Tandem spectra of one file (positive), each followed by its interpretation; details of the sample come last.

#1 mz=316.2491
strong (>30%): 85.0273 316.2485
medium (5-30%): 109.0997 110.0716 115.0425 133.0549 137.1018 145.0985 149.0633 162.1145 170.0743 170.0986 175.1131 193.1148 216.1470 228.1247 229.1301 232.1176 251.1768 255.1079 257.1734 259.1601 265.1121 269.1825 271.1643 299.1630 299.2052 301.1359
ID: Ion formula probably C17H34NO4+. A better scan would help confirm this. tR 5.2 min.

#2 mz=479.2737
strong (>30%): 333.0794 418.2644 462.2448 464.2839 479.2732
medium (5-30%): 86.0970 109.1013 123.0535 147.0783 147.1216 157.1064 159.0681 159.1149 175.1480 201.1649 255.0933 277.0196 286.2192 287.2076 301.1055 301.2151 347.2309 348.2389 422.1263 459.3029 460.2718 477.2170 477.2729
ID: Ion formula probably C25H39N2O7+. A better scan would help confirm this. tR 5.2 min.

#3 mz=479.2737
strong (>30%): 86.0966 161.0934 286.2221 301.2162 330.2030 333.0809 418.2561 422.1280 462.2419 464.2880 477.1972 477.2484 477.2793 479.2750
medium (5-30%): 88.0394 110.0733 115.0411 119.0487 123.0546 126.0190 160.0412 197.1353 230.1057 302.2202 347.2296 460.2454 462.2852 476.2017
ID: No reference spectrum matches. No confident formula. Low-mass fragments fit 126.0190 C5H4NO3+, 88.0394 C3H6NO2+, 86.0966 C5H12N+. tR 5.2 min.

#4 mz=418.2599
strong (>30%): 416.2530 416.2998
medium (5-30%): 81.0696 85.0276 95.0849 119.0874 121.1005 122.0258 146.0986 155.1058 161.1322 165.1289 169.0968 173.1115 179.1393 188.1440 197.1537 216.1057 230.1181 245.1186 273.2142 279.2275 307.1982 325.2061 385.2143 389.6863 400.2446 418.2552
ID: Ion formula probably C21H40NO5S+. A better scan would help confirm this. Some main peaks are unassigned, so the spectrum may be mixed. tR 5.2 min.

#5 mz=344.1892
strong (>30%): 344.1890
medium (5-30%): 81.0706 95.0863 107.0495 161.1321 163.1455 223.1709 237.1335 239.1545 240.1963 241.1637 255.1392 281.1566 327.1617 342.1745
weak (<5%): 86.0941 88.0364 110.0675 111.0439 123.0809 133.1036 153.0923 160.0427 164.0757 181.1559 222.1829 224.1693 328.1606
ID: Ion formula probably C17H30NO4S+. A better scan would help confirm this. tR 5.2 min.

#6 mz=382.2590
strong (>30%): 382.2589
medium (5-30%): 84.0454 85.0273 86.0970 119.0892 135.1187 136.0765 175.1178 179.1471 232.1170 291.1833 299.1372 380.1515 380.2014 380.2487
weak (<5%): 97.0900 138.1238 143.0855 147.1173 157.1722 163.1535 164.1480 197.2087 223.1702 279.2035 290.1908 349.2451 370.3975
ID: Ion formula probably C21H36NO5+. tR 5.2 min.

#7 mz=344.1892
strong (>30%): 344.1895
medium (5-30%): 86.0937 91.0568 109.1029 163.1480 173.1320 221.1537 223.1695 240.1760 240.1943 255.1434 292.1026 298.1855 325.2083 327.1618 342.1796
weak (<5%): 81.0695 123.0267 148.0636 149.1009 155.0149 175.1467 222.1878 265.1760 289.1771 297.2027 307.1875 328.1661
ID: Ion formula probably C17H30NO4S+. A better scan would help confirm this. tR 5.2 min.

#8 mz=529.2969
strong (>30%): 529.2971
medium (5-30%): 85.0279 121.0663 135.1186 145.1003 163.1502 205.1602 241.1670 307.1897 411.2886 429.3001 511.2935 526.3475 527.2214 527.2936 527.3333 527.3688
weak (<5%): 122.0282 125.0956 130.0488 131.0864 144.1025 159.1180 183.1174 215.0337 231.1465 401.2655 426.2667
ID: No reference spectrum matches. No confident formula. Low-mass fragments fit 145.1003 C11H13+, 144.1025 C7H14NO2+, 131.0864 C10H11+, 85.0279 C4H5O2+. tR 5.2 min.

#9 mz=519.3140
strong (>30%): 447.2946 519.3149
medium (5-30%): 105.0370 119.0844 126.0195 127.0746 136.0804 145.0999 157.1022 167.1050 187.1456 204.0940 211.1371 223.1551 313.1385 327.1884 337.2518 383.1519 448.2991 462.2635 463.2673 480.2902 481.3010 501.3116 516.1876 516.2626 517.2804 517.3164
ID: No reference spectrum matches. No confident formula. tR 5.2 min.

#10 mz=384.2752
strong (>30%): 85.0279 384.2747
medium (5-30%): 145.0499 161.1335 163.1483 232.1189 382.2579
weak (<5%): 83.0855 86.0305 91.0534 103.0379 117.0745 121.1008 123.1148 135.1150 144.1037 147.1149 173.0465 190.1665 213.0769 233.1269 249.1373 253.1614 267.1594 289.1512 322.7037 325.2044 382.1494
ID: Ion formula probably C21H38NO5+. Likely class: Fatty Acyls. tR 5.3 min.
Peaks:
  m/z 83.0855 C6H11+
  m/z 85.0279 C4H5O2+
  m/z 91.0534 C7H7+
  m/z 121.1008 C9H13+
  m/z 145.0499 C6H9O4+
  m/z 163.1483 C12H19+
  m/z 213.0769 C10H13O5+
  m/z 232.1189 C10H18NO5+
  m/z 267.1594 C15H23O4+
  m/z 384.2747 precursor

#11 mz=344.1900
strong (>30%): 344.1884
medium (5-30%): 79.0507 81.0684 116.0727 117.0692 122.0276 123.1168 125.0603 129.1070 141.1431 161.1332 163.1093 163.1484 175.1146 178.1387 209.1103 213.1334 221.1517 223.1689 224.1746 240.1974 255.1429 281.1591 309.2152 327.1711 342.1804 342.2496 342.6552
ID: Ion formula probably C17H30NO4S+. A better scan would help confirm this. tR 5.3 min.

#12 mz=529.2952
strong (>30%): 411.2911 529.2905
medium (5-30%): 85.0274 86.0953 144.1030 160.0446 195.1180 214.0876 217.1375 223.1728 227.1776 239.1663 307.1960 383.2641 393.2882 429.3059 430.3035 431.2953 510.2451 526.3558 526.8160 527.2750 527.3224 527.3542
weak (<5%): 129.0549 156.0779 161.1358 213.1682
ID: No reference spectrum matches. No confident formula. Low-mass fragments fit 129.0549 C6H9O3+. tR 5.3 min.

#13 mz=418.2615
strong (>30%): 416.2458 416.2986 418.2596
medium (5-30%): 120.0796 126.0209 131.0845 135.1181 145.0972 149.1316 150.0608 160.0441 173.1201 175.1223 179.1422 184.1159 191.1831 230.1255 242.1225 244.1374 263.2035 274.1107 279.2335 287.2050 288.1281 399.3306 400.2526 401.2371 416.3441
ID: Ion formula probably C21H40NO5S+. A better scan would help confirm this. tR 5.3 min.

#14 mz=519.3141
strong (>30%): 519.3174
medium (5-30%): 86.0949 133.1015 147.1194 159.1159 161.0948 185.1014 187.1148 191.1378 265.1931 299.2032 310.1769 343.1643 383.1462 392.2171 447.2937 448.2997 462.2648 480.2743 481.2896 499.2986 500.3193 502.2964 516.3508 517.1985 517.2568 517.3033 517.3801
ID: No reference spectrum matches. No confident formula. Low-mass fragments fit 159.1159 C12H15+, 133.1015 C10H13+. tR 5.3 min.

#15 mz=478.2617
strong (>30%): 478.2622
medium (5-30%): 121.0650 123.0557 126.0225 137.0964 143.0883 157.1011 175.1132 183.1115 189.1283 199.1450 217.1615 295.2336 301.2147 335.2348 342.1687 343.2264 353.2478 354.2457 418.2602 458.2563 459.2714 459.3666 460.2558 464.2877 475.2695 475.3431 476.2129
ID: Ion formula probably C26H40NO5S+. Likely class: Steroids and steroid derivatives. tR 5.3 min.
Peaks:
  m/z 121.0650 C8H9O+
  m/z 126.0225 C2H8NO3S+
  m/z 137.0964 C9H13O+
  m/z 143.0883 C8H15S+
  m/z 157.1011 C12H13+
  m/z 189.1283 C13H17O+
  m/z 217.1615 C12H25OS+
  m/z 301.2147 C20H29O2+
  m/z 342.1687 C20H24NO4+
  m/z 343.2264 C22H31O3+
  m/z 353.2478 C24H33O2+
  m/z 354.2457 C20H36NO2S+
  m/z 478.2622 precursor

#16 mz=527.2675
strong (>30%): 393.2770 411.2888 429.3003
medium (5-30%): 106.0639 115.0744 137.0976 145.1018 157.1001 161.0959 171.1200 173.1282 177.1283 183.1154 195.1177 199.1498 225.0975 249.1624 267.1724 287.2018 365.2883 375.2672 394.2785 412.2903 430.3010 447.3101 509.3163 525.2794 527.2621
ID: Ion formula probably C27H43O8S+. tR 5.3 min.

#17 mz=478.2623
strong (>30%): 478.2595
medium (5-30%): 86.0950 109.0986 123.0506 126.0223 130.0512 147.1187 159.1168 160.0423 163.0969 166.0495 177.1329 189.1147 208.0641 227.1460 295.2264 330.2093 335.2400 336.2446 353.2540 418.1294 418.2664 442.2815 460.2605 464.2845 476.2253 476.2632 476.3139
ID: Ion formula probably C26H40NO5S+. tR 5.3 min.

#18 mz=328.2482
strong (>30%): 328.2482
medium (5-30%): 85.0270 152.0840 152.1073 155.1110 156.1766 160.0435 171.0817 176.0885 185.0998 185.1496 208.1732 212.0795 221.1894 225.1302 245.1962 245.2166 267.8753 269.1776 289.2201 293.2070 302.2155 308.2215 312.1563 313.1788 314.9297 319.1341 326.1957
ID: Ion formula probably C18H34NO4+. A better scan would help confirm this. tR 5.3 min.

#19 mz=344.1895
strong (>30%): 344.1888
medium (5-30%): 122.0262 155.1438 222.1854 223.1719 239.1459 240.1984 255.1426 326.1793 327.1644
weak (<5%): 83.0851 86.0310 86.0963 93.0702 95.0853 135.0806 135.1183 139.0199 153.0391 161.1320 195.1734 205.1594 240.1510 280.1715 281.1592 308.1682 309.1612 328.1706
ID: C17H30NO4S+; most likely C17H29NO4S as [M+H]+. No structure assigned. tR 5.3 min.
Peaks:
  m/z 83.0851 C6H11+
  m/z 86.0963 C5H12N+
  m/z 93.0702 C7H9+
  m/z 95.0853 C7H11+
  m/z 122.0262 C3H8NO2S+
  m/z 135.0806 C9H11O+
  m/z 155.1438 C10H19O+
  m/z 161.1320 C12H17+
  m/z 195.1734 C13H23O+
  m/z 205.1594 C14H21O+
  m/z 222.1854 C14H24NO+
  m/z 239.1459 C14H23OS+
  m/z 255.1426 C14H23O2S+
  m/z 280.1715 C16H26NOS+
  m/z 308.1682 C17H26NO2S+
  m/z 326.1793 C17H28NO3S+
  m/z 344.1888 precursor

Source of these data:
Species: Mus musculus
Acquired on: maXis
Sample: extract: ethanol-water (9:1); time: 11 months; method: reverse phase C18, ESI positive, maXis Impact HD; material: feces; treatment: high-fat diet; strain: C57Bl/6; antibiotics: ampicillin, vancomycin, neomycin, metronidazole; health: NASH, obesity, HCC, ABX
Dataset: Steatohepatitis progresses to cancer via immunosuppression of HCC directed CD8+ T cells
